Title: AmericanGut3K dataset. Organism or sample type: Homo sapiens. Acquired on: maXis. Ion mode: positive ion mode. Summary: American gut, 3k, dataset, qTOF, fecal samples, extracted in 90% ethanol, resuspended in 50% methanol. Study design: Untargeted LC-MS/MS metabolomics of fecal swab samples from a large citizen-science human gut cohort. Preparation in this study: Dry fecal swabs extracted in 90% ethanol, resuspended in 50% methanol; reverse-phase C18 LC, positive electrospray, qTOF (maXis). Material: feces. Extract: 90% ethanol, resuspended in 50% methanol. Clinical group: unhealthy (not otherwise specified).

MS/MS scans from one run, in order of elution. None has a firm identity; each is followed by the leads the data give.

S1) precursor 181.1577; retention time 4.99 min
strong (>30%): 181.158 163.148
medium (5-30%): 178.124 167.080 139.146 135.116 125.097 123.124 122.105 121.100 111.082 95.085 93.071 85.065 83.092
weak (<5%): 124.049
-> Tentative composition C12H21O+.
Peak assignments: 85.065 C5H9O+ loss of C7H12; 95.085 C7H11+ loss of C5H10O; 121.100 C9H13+ loss of C3H8O; 135.116 C10H15+ loss of C2H6O; 163.148 C12H19+ loss of H2O; 181.158 precursor

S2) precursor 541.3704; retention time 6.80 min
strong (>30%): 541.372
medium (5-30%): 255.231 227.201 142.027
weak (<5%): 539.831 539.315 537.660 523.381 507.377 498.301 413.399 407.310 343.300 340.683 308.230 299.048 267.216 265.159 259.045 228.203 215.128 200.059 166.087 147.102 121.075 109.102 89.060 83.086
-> Tentative composition C30H53O8+. A better scan would help confirm this.

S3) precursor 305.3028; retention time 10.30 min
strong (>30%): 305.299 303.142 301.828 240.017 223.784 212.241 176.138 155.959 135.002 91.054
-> Tentative composition C21H38N+. The selected precursor is its M+1 isotope peak.
